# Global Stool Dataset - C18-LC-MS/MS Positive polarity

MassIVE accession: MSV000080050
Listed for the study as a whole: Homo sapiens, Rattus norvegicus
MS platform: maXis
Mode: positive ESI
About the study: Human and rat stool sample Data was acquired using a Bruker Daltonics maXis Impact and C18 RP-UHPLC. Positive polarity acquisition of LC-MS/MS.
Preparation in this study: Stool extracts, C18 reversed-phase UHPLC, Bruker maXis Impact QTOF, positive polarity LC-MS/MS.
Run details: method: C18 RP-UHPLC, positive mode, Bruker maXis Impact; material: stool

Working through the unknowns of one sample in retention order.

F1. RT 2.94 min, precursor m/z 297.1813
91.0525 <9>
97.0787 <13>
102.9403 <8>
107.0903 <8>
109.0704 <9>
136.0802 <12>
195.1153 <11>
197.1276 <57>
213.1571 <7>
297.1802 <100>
Ion formula probably C15H25N2O4+. A better scan would help confirm this.

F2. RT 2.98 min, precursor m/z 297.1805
97.0759 <22> <C5H9N2+>
101.0606 <11> <C5H9O2+>
112.1145 <6>
151.1220 <9> <C9H15N2+>
152.1369 <6>
179.1174 <16> <C10H15N2O+>
197.1287 <68> <C10H17N2O2+>
198.1324 <18>
273.9111 <7>
297.1797 <100> <C15H25N2O4+ (precursor)>
Ion formula probably C15H25N2O4+.
Possible structures for C15H24N2O4 [M+H]+ (probability): CC(=O)C1C(=O)CC2CN(C(=O)OC(C)(C)C)CC1N2C: 0.21; none of these: 0.79

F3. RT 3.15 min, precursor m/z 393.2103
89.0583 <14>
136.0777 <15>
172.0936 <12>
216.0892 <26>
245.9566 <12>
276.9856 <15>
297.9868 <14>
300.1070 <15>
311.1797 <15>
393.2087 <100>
Ion formula probably C17H30N4NaO5+. The call may need more than this one scan.

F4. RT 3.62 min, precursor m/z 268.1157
87.0452 <28> <C4H7O2+>
101.0598 <100> <C5H9O2+>
102.0613 <11>
103.0627 <6>
112.0758 <11> <C6H10NO+>
126.0920 <6> <C7H12NO+>
160.9198 <7>
172.0972 <30> <C8H14NO3+ loss of C3H5NaO2>
186.1119 <33> <C9H16NO3+ loss of C2H3NaO2>
187.1162 <9>
Ion formula probably C11H19NNaO5+. Another ion of the same compound would help confirm this.

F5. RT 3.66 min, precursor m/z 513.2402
87.0441 <9> <C4H7O2+>
101.0594 <16> <C5H9O2+>
172.0970 <77> <C8H14NO3+>
173.0998 <14>
186.1121 <100> <C9H16NO3+>
187.1152 <11>
194.0796 <7>
208.0929 <13> <C9H15NNaO3+>
268.1152 <76>
269.1186 <20>
Ion formula probably C22H38N2NaO10+.

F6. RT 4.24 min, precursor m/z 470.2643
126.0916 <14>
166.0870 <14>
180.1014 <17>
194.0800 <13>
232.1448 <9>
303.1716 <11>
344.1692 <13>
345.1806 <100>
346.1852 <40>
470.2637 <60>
Formula: undetermined. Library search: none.

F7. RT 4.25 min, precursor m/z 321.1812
108.0811 <81> <C7H10N+>
126.0894 <19>
136.0747 <100> <C8H10NO+>
137.0767 <16>
149.0880 <14>
150.0910 <95> <C9H12NO+>
151.0937 <15>
168.1012 <31> <C9H14NO2+>
178.0861 <25> <C10H12NO2+>
196.0974 <33> <C10H14NO3+>
Ion C17H25N2O4+, likely [M+H]+ of C17H24N2O4; structure open.

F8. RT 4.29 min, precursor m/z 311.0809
92.0493 <23> <C6H6N+ from *c1ccc(N)cc1>
108.0447 <52> <C6H6NO+>
154.0607 <16> <C6H8N3O2+ from *Nc1cc(OC)nc(OC)n1>
156.0115 <25> <C6H6NO2S+ from *S(=O)(=O)c1ccc(N)cc1>
156.0769 <100> <C6H10N3O2+ from *Nc1cc(OC)nc(OC)n1>
173.0584 <17>
218.0226 <12> <C6H8N3O4S+ from *S(=O)(=O)Nc1cc(OC)nc(OC)n1>
230.0805 <8>
245.1037 <12> <C12H13N4O2+ loss of H2O2S>
311.0807 <14> <C12H15N4O4S+ (precursor)>
[M+H]+ of C12H14N4O4S, probably Sulfadimethoxine, COc1cc(NS(=O)(=O)c2ccc(N)cc2)nc(OC)n1.
Possible structures for C12H14N4O4S [M+H]+ (probability): Sulfadimethoxine, COc1cc(NS(=O)(=O)c2ccc(N)cc2)nc(OC)n1: 0.78; sulphamoprine, COc1cc(OC)nc(NS(=O)(=O)c2ccc(N)cc2)n1: 0.09; Sulfadoxine, COc1ncnc(NS(=O)(=O)c2ccc(N)cc2)c1OC: 0.05; none of these: 0.08
